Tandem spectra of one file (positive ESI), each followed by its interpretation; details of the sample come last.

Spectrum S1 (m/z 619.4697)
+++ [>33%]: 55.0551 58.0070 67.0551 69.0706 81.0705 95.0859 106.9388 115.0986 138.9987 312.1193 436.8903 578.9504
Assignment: A weak lead: PA O-31:1, C34H67O7P, [M+H]+. This scan alone may not settle the call. Estimated probability 0.69. Retention 1265 s.
Peaks: 95.0859: C7H11+ | 81.0705: C6H9+ | 69.0706: C5H9+ | 67.0551: C5H7+ | 55.0551: C4H7+

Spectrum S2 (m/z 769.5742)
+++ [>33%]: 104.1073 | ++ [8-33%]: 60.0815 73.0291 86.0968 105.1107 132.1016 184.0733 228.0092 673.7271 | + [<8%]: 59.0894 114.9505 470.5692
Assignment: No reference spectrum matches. No confident formula. Low-mass fragments fit 104.1073 C5H14NO+, 86.0968 C5H12N+, 73.0291 C3H5O2+, 60.0815 C3H10N+. Possible markers: 104.1073 (choline). Retention 1258 s.

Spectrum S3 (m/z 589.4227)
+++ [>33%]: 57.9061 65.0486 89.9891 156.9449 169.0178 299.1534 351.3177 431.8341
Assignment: Best ion formula, uncertain: C32H62O7P+. This scan alone may not settle the call. Retention 1251 s.

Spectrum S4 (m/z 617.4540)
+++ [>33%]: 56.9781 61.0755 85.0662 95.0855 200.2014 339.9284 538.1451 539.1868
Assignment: Best ion formula, uncertain: C34H66O7P+. This scan alone may not settle the call. Some main peaks are unassigned, so the spectrum may be mixed. Retention 1248 s.

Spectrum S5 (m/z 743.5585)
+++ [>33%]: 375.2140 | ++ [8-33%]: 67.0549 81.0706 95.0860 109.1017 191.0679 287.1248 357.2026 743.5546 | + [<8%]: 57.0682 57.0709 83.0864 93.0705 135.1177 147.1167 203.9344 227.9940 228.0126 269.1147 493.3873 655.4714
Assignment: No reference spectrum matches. No confident formula. Low-mass fragments fit 109.1017 C8H13+, 95.0860 C7H11+, 93.0705 C7H9+, 81.0706 C6H9+, 67.0549 C5H7+. Retention 1267 s.

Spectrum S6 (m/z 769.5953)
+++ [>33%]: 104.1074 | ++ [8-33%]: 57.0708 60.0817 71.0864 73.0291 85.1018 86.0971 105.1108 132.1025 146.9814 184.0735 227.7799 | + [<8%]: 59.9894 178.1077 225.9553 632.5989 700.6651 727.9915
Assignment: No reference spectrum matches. No confident formula. Low-mass fragments fit 132.1025 C6H14NO2+, 104.1074 C5H14NO+, 86.0971 C5H12N+, 85.1018 C6H13+, 73.0291 C3H5O2+. Possible markers: 104.1074 (choline). Retention 1246 s.

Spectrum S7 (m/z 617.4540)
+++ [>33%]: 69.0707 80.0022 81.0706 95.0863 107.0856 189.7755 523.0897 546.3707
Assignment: A weak lead: PA 31:0, C34H67O8P, [M+H-H2O]+. This scan alone may not settle the call. Estimated probability 0.69. Retention 1265 s.
Peaks: 107.0856: C8H11+ | 95.0863: C7H11+ | 81.0706: C6H9+ | 69.0707: C5H9+

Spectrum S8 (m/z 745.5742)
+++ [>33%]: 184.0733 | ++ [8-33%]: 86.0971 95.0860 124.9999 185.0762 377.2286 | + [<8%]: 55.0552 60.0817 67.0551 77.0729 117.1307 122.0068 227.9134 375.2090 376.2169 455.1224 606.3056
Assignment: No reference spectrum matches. No confident formula. Low-mass fragments fit 95.0860 C7H11+, 86.0971 C5H12N+. Retention 1249 s.

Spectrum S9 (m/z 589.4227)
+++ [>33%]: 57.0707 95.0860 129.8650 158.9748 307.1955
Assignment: Best ion formula, uncertain: C32H62O7P+. This scan alone may not settle the call. Retention 1264 s.

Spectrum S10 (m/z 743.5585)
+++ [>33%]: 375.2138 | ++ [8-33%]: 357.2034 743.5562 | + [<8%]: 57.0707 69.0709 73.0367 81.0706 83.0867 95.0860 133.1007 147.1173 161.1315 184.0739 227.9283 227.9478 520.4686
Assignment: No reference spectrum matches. No confident formula. Low-mass fragments fit 95.0860 C7H11+, 81.0706 C6H9+. Retention 1258 s.

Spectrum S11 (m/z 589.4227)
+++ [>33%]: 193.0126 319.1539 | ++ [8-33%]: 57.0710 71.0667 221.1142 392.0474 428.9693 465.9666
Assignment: Best ion formula, uncertain: C32H62O7P+. This scan alone may not settle the call. Retention 1256 s.

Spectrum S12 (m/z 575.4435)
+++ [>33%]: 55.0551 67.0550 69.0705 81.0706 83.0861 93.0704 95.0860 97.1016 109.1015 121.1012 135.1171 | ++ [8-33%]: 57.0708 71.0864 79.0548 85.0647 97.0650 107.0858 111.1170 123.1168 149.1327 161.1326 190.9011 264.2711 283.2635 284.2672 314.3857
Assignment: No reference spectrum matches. Tentative formulas, best first: C32H64O6P+ 0.56. The first would be C32H63O6P as [M+H]+. Under C32H64O6P+: assigned ions: 283.2635 C18H35O2+, 161.1326 C12H17+, 149.1327 C11H17+, 135.1171 C10H15+, 123.1168 C9H15+, 121.1012 C9H13+, 111.1170 C8H15+, 109.1015 C8H13+, 107.0858 C8H11+, 97.1016 C7H13+, 97.0650 C6H9O+, 95.0860 C7H11+, 93.0704 C7H9+, 85.0647 C5H9O+, 83.0861 C6H11+, 81.0706 C6H9+, 79.0548 C6H7+, 71.0864 C5H11+, 69.0705 C5H9+, 67.0550 C5H7+, 57.0708 C4H9+, 55.0551 C4H7+. Retention 1247 s.

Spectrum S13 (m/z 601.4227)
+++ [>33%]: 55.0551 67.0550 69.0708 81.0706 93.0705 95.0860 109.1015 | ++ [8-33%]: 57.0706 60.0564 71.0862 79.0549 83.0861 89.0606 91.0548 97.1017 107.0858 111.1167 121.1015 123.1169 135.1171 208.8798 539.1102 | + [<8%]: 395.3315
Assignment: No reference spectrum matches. No confident formula. Low-mass fragments fit 135.1171 C10H15+, 123.1169 C9H15+, 121.1015 C9H13+, 109.1015 C8H13+, 107.0858 C8H11+, 97.1017 C7H13+, 95.0860 C7H11+, 93.0705 C7H9+, 91.0548 C7H7+, 83.0861 C6H11+, 81.0706 C6H9+, 79.0549 C6H7+, 71.0862 C5H11+. Retention 1265 s.

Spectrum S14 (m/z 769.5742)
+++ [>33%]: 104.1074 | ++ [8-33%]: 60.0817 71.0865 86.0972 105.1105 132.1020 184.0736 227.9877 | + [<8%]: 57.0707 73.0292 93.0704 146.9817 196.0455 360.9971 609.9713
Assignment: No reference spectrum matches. No confident formula. Low-mass fragments fit 132.1020 C6H14NO2+, 104.1074 C5H14NO+, 93.0704 C7H9+, 86.0972 C5H12N+. Possible markers: 104.1074 (choline). Retention 1250 s.

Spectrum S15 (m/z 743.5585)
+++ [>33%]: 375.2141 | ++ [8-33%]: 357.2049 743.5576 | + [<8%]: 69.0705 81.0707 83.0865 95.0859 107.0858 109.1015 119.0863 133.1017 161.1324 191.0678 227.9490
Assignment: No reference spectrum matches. No confident formula. Low-mass fragments fit 109.1015 C8H13+, 107.0858 C8H11+, 95.0859 C7H11+, 69.0705 C5H9+. Retention 1262 s.

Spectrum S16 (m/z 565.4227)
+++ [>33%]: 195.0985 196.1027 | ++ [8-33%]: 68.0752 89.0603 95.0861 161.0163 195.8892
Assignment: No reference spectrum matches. No confident formula. Low-mass fragments fit 95.0861 C7H11+, 89.0603 C4H9O2+. Possible markers: 89.0603 (polyethylene glycol unit). Retention 1264 s.

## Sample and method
Sample origin: Homo sapiens
Mass spectrometer: Q Exactive Plus
Extract: MTBE/methanol
Material: blood plasma
Project: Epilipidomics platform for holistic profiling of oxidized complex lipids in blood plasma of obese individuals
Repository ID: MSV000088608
